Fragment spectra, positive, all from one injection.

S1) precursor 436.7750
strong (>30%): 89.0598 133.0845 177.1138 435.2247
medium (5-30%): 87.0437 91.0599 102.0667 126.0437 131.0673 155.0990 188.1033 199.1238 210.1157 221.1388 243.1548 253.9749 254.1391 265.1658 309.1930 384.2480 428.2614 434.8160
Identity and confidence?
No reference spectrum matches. No confident formula. Fragments with one fitting formula: 89.0598 C4H9O2+, 87.0437 C4H7O2+. Retention time: 197 s.

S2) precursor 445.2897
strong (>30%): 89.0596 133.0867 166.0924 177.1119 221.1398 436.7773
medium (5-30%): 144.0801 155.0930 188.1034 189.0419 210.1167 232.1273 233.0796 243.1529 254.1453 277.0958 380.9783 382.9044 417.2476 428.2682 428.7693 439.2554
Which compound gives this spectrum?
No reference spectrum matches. No confident formula. Fragments with one fitting formula: 144.0801 C10H10N+, 89.0596 C4H9O2+. Retention time: 198 s.

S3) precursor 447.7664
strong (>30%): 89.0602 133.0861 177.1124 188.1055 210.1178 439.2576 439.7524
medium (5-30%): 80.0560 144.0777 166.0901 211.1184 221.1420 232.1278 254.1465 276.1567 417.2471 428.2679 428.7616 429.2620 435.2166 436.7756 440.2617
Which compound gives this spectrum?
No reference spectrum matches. No confident formula. Fragments with one fitting formula: 89.0602 C4H9O2+. Retention time: 198 s.

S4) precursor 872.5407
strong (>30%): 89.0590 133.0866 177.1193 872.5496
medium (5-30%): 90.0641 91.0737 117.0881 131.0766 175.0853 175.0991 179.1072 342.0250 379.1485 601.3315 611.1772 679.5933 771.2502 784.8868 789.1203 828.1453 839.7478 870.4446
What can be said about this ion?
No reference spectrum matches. No confident formula. Fragments with one fitting formula: 89.0590 C4H9O2+. Retention time: 199 s.

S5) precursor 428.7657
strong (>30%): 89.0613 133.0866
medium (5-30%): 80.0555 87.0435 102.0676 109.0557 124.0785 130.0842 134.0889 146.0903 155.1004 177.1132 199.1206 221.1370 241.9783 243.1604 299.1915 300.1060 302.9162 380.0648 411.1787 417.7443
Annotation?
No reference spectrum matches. No confident formula. Fragments with one fitting formula: 87.0435 C4H7O2+. Retention time: 199 s.

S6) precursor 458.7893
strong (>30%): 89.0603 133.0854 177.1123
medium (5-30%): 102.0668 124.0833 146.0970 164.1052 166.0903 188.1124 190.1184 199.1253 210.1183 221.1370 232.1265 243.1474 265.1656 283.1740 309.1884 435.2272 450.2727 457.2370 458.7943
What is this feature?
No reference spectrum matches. No confident formula. Fragments with one fitting formula: 146.0970 C10H12N+, 89.0603 C4H9O2+. Retention time: 200 s.

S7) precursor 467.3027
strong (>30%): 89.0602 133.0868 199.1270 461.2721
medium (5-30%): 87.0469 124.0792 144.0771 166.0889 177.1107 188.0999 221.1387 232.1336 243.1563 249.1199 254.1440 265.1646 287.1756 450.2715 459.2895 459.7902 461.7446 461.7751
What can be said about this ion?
Tentative composition C26H43O7+. This scan alone may not settle the call. Retention time: 200 s.

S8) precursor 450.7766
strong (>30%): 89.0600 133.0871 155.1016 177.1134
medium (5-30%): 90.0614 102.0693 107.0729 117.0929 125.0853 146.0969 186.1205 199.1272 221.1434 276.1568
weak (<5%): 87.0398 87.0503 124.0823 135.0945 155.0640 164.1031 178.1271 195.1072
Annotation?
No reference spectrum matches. No confident formula. Fragments with one fitting formula: 146.0969 C10H12N+, 89.0600 C4H9O2+. Retention time: 200 s.

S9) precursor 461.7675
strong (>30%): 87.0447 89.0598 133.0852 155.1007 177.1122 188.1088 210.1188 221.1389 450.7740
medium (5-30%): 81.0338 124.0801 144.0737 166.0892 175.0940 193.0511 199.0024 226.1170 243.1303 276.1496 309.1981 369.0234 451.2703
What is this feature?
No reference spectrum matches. No confident formula. Fragments with one fitting formula: 89.0598 C4H9O2+, 87.0447 C4H7O2+, 81.0338 C5H5O+. Retention time: 201 s.

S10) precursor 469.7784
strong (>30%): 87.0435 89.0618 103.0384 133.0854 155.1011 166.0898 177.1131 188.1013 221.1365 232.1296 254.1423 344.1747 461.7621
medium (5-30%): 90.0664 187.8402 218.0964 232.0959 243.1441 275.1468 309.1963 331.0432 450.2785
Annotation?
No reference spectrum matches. No confident formula. Fragments with one fitting formula: 103.0384 C4H7O3+, 87.0435 C4H7O2+. Retention time: 202 s.

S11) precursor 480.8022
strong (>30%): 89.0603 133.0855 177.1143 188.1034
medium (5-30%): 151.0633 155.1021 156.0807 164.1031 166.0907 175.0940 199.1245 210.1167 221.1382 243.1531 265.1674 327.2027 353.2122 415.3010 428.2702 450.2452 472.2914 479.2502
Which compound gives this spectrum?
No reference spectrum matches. No confident formula. Fragments with one fitting formula: 156.0807 C11H10N+, 89.0603 C4H9O2+. Retention time: 203 s.

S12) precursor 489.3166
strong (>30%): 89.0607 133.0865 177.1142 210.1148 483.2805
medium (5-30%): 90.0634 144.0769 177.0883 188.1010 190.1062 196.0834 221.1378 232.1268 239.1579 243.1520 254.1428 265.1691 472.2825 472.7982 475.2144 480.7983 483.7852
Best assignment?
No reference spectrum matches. No confident formula. Retention time: 203 s.

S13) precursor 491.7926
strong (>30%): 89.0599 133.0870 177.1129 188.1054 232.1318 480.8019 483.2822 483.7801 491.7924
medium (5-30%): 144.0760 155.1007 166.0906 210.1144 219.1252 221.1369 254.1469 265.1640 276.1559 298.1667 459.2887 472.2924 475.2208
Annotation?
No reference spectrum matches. No confident formula. Fragments with one fitting formula: 144.0760 C5H10N3O2+, 89.0599 C4H9O2+. Retention time: 204 s.

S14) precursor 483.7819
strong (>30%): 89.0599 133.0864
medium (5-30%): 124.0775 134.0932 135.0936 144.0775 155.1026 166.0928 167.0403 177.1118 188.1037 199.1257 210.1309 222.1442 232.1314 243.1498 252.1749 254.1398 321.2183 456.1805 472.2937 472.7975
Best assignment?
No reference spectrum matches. No confident formula. Fragments with one fitting formula: 89.0599 C4H9O2+. Retention time: 204 s.

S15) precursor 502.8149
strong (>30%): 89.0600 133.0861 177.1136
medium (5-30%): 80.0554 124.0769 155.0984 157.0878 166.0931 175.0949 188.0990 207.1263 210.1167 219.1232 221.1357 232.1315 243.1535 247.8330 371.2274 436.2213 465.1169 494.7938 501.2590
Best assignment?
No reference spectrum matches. No confident formula. Fragments with one fitting formula: 89.0600 C4H9O2+. Retention time: 206 s.

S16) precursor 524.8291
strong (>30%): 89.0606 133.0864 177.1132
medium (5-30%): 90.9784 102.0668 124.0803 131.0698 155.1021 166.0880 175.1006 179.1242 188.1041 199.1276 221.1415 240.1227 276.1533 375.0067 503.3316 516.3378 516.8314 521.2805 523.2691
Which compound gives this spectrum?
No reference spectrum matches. No confident formula. Retention time: 208 s.

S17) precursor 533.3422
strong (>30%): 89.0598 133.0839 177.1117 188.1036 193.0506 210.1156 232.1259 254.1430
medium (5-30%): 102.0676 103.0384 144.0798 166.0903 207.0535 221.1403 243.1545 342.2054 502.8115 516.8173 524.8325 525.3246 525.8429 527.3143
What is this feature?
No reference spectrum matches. No confident formula. Fragments with one fitting formula: 144.0798 C10H10N+, 103.0384 C4H7O3+, 89.0598 C4H9O2+. Retention time: 208 s.

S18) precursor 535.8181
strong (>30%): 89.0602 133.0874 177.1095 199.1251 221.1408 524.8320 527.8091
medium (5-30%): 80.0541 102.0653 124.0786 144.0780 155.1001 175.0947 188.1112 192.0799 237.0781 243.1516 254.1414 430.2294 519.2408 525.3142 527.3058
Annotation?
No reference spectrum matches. No confident formula. Fragments with one fitting formula: 102.0653 C3H8N3O+, 89.0602 C4H9O2+. Retention time: 209 s.

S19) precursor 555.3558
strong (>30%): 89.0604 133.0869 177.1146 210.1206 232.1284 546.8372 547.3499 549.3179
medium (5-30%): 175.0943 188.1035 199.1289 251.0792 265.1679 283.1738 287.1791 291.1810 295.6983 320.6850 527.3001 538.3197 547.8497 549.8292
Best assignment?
Tentative composition C30H51O9+. This scan alone may not settle the call. Some main peaks are unassigned, so the spectrum may be mixed. Retention time: 210 s.

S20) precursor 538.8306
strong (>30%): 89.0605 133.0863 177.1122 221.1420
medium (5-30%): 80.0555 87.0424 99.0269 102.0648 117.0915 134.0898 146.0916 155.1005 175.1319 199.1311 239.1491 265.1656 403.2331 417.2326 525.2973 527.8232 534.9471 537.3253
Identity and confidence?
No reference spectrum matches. No confident formula. Fragments with one fitting formula: 146.0916 C5H12N3O2+, 117.0915 C6H13O2+, 89.0605 C4H9O2+. Retention time: 210 s.

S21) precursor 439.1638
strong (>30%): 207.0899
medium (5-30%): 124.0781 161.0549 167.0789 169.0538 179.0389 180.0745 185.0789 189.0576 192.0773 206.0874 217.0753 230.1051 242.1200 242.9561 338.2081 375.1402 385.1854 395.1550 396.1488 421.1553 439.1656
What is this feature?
Tentative composition C22H24ClN6O2+. Retention time: 210 s.
Peak formulas, by exact mass: m/z 180.0745 C6H8N6O+• | m/z 217.0753 C15H9N2+ | m/z 230.1051 C10H17ClN3O+ | m/z 421.1553 C22H22ClN6O+ loss of H2O | m/z 439.1656 precursor
Structure candidates for C22H23ClN6O2 [M+H]+, most likely first: 31% CC(O)CCc1nc(Cl)c(CO)n1Cc1ccc(-c2ccccc2-c2nn[nH]n2)cc1 | 24% CCCC(O)c1nc(Cl)c(CO)n1Cc1ccc(-c2ccccc2-c2nn[nH]n2)cc1 | 6% CCCCc1nc(Cl)c(C(O)O)n1Cc1ccc(-c2ccccc2-c2nn[nH]n2)cc1 | 39% not listed

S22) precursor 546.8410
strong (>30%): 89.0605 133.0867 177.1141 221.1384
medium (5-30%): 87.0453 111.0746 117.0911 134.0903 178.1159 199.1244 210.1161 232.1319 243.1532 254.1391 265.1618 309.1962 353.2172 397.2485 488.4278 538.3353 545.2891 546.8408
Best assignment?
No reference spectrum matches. No confident formula. Fragments with one fitting formula: 117.0911 C6H13O2+, 89.0605 C4H9O2+. Retention time: 211 s.

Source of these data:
Species: Homo sapiens
Instrument: maXis
Study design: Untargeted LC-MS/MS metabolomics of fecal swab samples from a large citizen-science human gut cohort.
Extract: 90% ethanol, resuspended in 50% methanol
Clinical group: unhealthy (not otherwise specified)
Material: feces
Study: AmericanGut3K dataset
